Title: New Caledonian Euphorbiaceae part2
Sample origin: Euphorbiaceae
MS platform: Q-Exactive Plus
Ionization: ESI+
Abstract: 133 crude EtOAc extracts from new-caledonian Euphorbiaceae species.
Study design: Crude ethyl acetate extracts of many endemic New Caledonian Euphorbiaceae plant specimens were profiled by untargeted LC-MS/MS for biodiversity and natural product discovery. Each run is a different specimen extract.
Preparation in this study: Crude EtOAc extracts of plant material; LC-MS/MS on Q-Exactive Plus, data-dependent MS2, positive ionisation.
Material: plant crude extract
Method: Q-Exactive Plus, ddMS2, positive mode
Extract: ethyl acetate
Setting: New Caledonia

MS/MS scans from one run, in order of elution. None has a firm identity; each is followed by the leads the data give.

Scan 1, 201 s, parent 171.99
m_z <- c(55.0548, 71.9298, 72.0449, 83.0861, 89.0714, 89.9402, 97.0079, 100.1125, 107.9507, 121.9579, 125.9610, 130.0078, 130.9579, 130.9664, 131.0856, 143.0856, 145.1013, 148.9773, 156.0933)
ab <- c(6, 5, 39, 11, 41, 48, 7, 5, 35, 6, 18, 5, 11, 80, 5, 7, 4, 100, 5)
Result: Likely inorganic or metal-containing ion.

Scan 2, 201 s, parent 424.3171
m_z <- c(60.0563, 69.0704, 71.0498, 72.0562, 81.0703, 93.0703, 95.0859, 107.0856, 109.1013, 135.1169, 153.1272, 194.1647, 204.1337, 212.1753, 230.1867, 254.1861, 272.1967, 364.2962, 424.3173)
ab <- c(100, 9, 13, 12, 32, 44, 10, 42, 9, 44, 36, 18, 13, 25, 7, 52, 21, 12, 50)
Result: Small ions: 109.1013 C8H13+, 107.0856 C8H11+, 95.0859 C7H11+, 93.0703 C7H9+, 81.0703 C6H9+, 71.0498 C4H7O+, 69.0704 C5H9+.

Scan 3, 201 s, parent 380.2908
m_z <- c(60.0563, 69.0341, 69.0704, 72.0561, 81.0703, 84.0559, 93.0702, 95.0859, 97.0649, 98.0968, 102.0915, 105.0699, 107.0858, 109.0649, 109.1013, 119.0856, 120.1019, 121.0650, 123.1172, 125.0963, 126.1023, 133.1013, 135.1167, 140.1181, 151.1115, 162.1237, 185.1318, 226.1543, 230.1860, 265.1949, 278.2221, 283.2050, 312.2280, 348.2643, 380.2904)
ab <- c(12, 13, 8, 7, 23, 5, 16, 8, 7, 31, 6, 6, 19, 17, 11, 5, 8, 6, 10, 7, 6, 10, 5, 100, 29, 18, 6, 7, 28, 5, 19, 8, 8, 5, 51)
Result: Small ions: 162.1237 C6H16N3O2+, 140.1181 C7H14N3+, 126.1023 C6H12N3+, 125.0963 C8H13O+, 121.0650 C8H9O+, 120.1019 C5H14NO2+, 109.1013 C8H13+, 109.0649 C7H9O+, 107.0858 C8H11+, 105.0699 C8H9+, 102.0915 C5H12NO+, 98.0968 C6H12N+, 97.0649 C6H9O+, 95.0859 C7H11+, 93.0702 C7H9+, 81.0703 C6H9+, 69.0704 C5H9+, 69.0341 C4H5O+.

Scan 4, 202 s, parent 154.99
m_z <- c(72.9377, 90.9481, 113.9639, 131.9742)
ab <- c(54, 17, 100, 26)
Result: Likely inorganic or metal-containing ion.

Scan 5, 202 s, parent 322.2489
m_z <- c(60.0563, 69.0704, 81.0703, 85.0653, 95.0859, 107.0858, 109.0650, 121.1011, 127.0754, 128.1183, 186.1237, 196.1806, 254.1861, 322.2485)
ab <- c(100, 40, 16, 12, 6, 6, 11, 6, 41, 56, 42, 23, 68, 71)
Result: Small ions: 128.1183 C6H14N3+, 127.0754 C7H11O2+, 109.0650 C7H9O+, 107.0858 C8H11+, 95.0859 C7H11+, 85.0653 C5H9O+, 81.0703 C6H9+, 69.0704 C5H9+.

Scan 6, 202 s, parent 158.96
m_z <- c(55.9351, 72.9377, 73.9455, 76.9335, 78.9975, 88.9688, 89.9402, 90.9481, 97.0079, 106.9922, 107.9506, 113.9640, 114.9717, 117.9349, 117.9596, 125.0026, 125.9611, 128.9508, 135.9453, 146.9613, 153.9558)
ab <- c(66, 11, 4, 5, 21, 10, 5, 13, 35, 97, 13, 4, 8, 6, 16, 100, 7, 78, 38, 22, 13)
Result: Likely inorganic or metal-containing ion.

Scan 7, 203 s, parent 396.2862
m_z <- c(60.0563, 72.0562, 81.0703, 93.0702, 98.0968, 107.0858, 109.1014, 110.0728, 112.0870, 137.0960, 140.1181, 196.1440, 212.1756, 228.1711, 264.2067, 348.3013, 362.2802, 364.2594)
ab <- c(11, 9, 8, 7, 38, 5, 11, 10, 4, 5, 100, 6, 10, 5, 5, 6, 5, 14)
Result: Small ions: 140.1181 C7H14N3+, 109.1014 C8H13+, 107.0858 C8H11+, 98.0968 C6H12N+, 93.0702 C7H9+, 81.0703 C6H9+.

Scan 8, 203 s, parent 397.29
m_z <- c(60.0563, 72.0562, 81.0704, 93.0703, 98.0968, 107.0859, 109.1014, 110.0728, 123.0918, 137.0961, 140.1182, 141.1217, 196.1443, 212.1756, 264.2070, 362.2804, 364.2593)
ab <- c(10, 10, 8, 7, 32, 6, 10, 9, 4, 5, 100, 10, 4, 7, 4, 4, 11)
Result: Tentative composition C21H38N3O4+. The selected precursor is its M+1 isotope peak.

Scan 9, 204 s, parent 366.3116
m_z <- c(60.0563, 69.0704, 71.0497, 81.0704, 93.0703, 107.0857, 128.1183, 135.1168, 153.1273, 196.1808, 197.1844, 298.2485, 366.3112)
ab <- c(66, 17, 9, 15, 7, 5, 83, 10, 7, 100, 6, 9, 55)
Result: Small ions: 128.1183 C6H14N3+, 107.0857 C8H11+, 93.0703 C7H9+, 81.0704 C6H9+, 71.0497 C4H7O+, 69.0704 C5H9+.

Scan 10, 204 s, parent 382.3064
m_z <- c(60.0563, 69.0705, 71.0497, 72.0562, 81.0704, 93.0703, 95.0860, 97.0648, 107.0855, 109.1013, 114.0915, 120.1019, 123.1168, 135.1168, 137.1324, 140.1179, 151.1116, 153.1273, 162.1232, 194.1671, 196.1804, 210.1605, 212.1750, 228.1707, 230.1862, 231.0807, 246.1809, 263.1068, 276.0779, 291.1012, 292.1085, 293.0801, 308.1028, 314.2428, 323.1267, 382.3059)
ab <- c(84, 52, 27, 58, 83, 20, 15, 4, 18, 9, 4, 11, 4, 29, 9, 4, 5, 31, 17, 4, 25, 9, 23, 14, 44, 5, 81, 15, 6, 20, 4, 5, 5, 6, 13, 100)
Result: Small ions: 137.1324 C10H17+, 120.1019 C5H14NO2+, 109.1013 C8H13+, 107.0855 C8H11+, 95.0860 C7H11+, 93.0703 C7H9+, 81.0704 C6H9+, 71.0497 C4H7O+, 69.0705 C5H9+.

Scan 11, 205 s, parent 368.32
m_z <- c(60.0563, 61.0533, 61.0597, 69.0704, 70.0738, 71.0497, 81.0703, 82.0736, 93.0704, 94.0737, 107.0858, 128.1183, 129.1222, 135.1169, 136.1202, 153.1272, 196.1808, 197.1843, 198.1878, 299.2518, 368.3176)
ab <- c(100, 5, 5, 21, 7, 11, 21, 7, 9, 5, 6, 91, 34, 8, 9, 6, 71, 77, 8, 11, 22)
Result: Small ions: 128.1183 C6H14N3+, 107.0858 C8H11+, 93.0704 C7H9+, 81.0703 C6H9+, 71.0497 C4H7O+, 69.0704 C5H9+.

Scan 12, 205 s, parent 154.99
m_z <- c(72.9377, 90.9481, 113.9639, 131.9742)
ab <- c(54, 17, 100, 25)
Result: Likely inorganic or metal-containing ion.

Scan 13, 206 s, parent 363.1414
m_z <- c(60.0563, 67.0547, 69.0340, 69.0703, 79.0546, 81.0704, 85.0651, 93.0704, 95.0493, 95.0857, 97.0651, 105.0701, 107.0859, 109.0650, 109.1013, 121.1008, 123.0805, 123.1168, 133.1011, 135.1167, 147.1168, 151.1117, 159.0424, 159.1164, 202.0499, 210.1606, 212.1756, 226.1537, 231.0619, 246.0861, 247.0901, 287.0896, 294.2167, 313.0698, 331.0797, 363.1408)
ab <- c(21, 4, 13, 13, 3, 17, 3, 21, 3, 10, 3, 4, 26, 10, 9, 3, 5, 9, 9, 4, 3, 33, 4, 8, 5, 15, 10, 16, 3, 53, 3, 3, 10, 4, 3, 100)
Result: Small ions: 123.0805 C8H11O+, 109.1013 C8H13+, 109.0650 C7H9O+, 107.0859 C8H11+, 105.0701 C8H9+, 97.0651 C6H9O+, 95.0857 C7H11+, 95.0493 C6H7O+, 93.0704 C7H9+, 85.0651 C5H9O+, 81.0704 C6H9+, 79.0546 C6H7+, 69.0703 C5H9+, 69.0340 C4H5O+, 67.0547 C5H7+.

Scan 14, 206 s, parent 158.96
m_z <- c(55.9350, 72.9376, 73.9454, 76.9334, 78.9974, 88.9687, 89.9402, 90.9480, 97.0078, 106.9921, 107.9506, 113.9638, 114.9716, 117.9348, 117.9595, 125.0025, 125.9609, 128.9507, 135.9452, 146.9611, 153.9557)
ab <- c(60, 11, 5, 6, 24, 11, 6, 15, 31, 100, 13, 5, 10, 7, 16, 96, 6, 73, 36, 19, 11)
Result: Likely inorganic or metal-containing ion.

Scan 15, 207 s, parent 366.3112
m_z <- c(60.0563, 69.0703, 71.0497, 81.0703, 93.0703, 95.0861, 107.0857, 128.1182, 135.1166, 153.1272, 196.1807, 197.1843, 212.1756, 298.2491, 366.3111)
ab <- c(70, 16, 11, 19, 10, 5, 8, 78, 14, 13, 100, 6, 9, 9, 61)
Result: Small ions: 128.1182 C6H14N3+, 107.0857 C8H11+, 93.0703 C7H9+, 81.0703 C6H9+, 71.0497 C4H7O+, 69.0703 C5H9+.

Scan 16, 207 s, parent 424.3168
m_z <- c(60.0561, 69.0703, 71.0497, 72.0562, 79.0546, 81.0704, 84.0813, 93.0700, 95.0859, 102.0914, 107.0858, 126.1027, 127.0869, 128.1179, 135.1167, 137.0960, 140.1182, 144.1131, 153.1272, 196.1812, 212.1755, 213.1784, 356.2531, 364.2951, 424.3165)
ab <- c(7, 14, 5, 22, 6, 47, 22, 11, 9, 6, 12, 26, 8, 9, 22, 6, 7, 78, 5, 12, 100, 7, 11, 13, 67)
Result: Small ions: 144.1131 C6H14N3O+, 140.1182 C7H14N3+, 128.1179 C6H14N3+, 127.0869 C6H11N2O+, 126.1027 C6H12N3+, 107.0858 C8H11+, 102.0914 C5H12NO+, 95.0859 C7H11+, 93.0700 C7H9+, 84.0813 C5H10N+, 81.0704 C6H9+, 79.0546 C6H7+, 71.0497 C4H7O+, 69.0703 C5H9+. Commonly read as 84.0813 (lysine or pipecolate immonium), though other structures fit.
